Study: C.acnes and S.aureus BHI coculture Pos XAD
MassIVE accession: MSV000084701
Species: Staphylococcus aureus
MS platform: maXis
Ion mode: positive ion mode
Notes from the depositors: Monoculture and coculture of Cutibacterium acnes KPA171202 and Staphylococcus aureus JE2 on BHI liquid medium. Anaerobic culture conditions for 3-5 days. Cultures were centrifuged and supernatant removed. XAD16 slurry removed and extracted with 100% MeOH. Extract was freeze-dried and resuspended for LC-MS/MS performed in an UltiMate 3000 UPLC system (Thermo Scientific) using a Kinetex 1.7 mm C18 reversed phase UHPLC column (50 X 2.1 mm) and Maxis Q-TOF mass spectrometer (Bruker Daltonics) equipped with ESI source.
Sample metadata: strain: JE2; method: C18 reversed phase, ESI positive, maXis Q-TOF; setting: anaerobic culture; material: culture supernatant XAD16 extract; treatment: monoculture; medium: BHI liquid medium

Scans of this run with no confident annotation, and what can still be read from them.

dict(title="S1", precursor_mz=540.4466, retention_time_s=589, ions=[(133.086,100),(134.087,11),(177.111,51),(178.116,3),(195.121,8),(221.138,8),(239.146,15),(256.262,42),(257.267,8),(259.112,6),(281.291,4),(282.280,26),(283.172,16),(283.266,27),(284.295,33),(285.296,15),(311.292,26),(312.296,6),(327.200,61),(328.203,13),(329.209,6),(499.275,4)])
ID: Best ion formula, uncertain: C28H62NO8+.
Peaks: 327.200: C14H31O8+ | 284.295: C18H38NO+ | 282.280: C18H36NO+ | 256.262: C16H34NO+ | 195.121: C8H19O5+

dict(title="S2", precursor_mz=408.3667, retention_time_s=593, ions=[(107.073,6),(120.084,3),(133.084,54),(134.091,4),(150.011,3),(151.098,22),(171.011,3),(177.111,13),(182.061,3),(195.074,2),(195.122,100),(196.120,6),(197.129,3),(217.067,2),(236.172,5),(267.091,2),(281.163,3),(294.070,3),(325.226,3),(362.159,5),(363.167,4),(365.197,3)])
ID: Likely formula C22H46O5 ([M+NH4]+, ion C22H50NO5+). Class: Organooxygen compounds. This scan alone may not settle the call.
Structure candidates for C22H46O5 [M+NH4]+, most likely first: 2-[2-[2-(2-tetradecoxyethoxy)ethoxy]ethoxy]ethanol, CCCCCCCCCCCCCCOCCOCCOCCOCCO: 0.31 | CCCCCCCCCCCCC(C)OCCOCCOCCOCCO (in silico): 0.03 | none of these: 0.66
Peaks: 195.122: C8H19O5+

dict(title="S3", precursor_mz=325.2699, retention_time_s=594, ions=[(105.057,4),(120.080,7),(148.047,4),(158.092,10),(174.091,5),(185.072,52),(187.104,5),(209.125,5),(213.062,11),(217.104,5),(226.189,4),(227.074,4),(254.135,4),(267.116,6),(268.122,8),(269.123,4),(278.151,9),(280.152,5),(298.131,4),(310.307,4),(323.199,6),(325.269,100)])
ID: Fragments with one fitting formula: 120.080 C8H10N+.

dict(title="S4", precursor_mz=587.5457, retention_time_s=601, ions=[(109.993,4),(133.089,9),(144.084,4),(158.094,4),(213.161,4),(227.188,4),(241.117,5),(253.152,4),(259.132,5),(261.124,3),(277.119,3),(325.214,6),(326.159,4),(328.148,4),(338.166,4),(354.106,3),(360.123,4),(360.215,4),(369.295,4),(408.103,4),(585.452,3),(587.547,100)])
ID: Composition C36H72N2NaO2+; not identified further. This ion alone may not settle the call.

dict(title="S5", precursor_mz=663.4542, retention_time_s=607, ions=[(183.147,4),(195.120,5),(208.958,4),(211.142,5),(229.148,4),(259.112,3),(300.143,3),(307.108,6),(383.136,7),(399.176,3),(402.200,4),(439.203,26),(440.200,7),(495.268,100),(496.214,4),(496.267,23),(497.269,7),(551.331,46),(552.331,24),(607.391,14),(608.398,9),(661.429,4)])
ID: Best ion formula, uncertain: C42H64O4P+. This scan alone may not settle the call.

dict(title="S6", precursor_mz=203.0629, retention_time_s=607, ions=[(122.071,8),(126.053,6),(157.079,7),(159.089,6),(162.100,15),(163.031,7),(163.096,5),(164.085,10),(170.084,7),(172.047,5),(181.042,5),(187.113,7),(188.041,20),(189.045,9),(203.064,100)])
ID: Best ion formula, uncertain: C11H11N2S+. This scan alone may not settle the call.

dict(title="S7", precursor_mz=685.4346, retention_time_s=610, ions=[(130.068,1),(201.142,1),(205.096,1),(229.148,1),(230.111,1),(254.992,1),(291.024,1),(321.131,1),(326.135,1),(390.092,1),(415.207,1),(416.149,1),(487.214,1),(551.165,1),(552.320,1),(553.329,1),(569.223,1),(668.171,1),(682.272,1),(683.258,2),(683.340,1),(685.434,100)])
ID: Best ion formula, uncertain: C42H63NaO4P+. This ion alone may not settle the call.

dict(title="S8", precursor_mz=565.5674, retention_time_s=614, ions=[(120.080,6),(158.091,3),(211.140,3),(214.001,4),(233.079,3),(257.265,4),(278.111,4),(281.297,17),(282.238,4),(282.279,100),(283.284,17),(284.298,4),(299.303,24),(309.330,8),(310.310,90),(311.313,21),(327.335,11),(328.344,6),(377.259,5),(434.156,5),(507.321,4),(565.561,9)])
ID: Likely N-[2-(hexadecanoylamino)ethyl]octadecanamide, CCCCCCCCCCCCCCCCCC(=O)NCCNC(=O)CCCCCCCCCCCCCCC or a close isomer (C36H72N2O2, [M+H]+). Class: Fatty Acyls. This scan alone may not settle the call.
Structure candidates for C36H72N2O2 [M+H]+, most likely first: N-[2-(hexadecanoylamino)ethyl]octadecanamide, CCCCCCCCCCCCCCCCCC(=O)NCCNC(=O)CCCCCCCCCCCCCCC: 0.71 | none of these: 0.29
Peaks: 565.561: C36H73N2O2+ (precursor) | 327.335: C20H43N2O+ | 310.310: C20H40NO+ | 282.279: C18H36NO+ | 120.080: C8H10N+

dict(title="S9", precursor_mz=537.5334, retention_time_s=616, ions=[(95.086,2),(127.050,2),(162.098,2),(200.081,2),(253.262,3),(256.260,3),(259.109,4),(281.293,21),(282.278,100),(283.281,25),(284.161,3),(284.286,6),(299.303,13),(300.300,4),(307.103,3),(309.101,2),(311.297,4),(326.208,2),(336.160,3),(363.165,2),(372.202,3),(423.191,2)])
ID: Tentatively N-[2-(hexadecanoylamino)ethyl]hexadecanamide, CCCCCCCCCCCCCCCC(=O)NCCNC(=O)CCCCCCCCCCCCCCC or a related isomer (C34H68N2O2, [M+H]+). This scan alone may not settle the call.
Structure candidates for C34H68N2O2 [M+H]+, most likely first: N-[2-(hexadecanoylamino)ethyl]hexadecanamide, CCCCCCCCCCCCCCCC(=O)NCCNC(=O)CCCCCCCCCCCCCCC: 0.70 | none of these: 0.30
Peaks: 282.278: C18H36NO+

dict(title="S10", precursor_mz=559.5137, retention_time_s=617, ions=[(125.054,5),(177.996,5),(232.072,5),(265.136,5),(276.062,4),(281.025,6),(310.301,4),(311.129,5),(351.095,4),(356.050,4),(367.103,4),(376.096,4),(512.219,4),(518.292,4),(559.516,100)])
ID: Best ion formula, uncertain: C34H68N2NaO2+. This ion alone may not settle the call.

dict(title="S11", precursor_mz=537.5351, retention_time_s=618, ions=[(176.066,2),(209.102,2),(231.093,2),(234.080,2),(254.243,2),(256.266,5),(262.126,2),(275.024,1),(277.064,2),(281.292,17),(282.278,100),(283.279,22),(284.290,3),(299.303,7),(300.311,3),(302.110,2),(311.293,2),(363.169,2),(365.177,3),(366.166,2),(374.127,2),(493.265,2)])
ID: Tentatively N-[2-(hexadecanoylamino)ethyl]hexadecanamide, CCCCCCCCCCCCCCCC(=O)NCCNC(=O)CCCCCCCCCCCCCCC or a related isomer (C34H68N2O2, [M+H]+). This scan alone may not settle the call.
Structure candidates for C34H68N2O2 [M+H]+, most likely first: N-[2-(hexadecanoylamino)ethyl]hexadecanamide, CCCCCCCCCCCCCCCC(=O)NCCNC(=O)CCCCCCCCCCCCCCC: 0.69 | none of these: 0.31
Peaks: 282.278: C18H36NO+

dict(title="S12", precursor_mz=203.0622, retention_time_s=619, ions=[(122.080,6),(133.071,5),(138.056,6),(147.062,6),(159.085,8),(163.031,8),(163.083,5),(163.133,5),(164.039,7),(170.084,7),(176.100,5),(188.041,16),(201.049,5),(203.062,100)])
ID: Composition C11H11N2S+; not identified further. This scan alone may not settle the call.

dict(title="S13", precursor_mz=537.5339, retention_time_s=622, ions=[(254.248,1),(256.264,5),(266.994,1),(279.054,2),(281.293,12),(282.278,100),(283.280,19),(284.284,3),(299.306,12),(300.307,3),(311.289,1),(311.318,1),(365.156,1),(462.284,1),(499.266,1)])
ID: Tentatively N-[2-(hexadecanoylamino)ethyl]hexadecanamide, CCCCCCCCCCCCCCCC(=O)NCCNC(=O)CCCCCCCCCCCCCCC or a related isomer (C34H68N2O2, [M+H]+). Class: Fatty Acyls.
Structure candidates for C34H68N2O2 [M+H]+, most likely first: N-[2-(hexadecanoylamino)ethyl]hexadecanamide, CCCCCCCCCCCCCCCC(=O)NCCNC(=O)CCCCCCCCCCCCCCC: 0.68 | none of these: 0.32
Peaks: 299.306: C18H39N2O+ | 282.278: C18H36NO+ | 256.264: C16H34NO+

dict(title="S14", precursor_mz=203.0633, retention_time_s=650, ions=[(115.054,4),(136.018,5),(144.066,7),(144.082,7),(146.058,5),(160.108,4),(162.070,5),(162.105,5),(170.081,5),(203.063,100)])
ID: Composition C11H11N2S+; not identified further. This scan alone may not settle the call.

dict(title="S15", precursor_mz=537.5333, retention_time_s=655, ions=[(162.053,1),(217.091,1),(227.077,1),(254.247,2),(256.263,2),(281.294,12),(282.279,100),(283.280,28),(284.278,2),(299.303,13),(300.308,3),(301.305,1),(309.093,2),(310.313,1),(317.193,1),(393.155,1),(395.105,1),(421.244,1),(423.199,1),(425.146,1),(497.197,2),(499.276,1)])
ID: Tentatively N-[2-(hexadecanoylamino)ethyl]hexadecanamide, CCCCCCCCCCCCCCCC(=O)NCCNC(=O)CCCCCCCCCCCCCCC or a related isomer (C34H68N2O2, [M+H]+). Class: Fatty Acyls. This scan alone may not settle the call.
Structure candidates for C34H68N2O2 [M+H]+, most likely first: N-[2-(hexadecanoylamino)ethyl]hexadecanamide, CCCCCCCCCCCCCCCC(=O)NCCNC(=O)CCCCCCCCCCCCCCC: 0.63 | none of these: 0.37
Peaks: 282.279: C18H36NO+ | 281.294: C18H37N2+

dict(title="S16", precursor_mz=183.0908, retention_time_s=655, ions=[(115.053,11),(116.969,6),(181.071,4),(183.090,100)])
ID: Tentatively Harman, Cc1nccc2c1[nH]c1ccccc12 or a related isomer (C12H10N2, [M+H]+).
Structure candidates for C12H10N2 [M+H]+, most likely first: Harman, Cc1nccc2c1[nH]c1ccccc12: 0.48 | 1,10-dihydro-1,10-phenanthroline, C1=CNc2c3c(ccc2=C1)=CC=CN3: 0.09 | 2H-azepino[1,2-a]benzimidazole, C1=CC=c2nc3c(n2C=C1)=CCC=C3: 0.06 | none of these: 0.37
Peaks: 183.090: C12H11N2+ (precursor) | 115.053: C9H7+

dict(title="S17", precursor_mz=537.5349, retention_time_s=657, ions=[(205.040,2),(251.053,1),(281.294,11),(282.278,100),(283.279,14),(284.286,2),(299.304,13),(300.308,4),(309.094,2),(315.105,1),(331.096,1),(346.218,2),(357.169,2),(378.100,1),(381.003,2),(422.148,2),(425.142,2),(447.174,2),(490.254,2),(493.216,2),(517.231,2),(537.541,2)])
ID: Ranked ion formulas (unconfirmed): C34H69N2O2+ (43% of fragment height).

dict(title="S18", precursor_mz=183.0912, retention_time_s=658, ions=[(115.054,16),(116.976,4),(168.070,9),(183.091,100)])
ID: Tentatively Harman, Cc1nccc2c1[nH]c1ccccc12 or a related isomer (C12H10N2, [M+H]+).
Structure candidates for C12H10N2 [M+H]+, most likely first: Harman, Cc1nccc2c1[nH]c1ccccc12: 0.48 | 9-methyl-9h-pyrido[3,4-b]indole, Cn1c2ccccc2c2ccncc21: 0.11 | Marinoquinoline A, Cc1nc2ccccc2c2cc[nH]c12: 0.06 | none of these: 0.35
Peaks: 183.091: C12H11N2+ (precursor) | 115.054: C9H7+
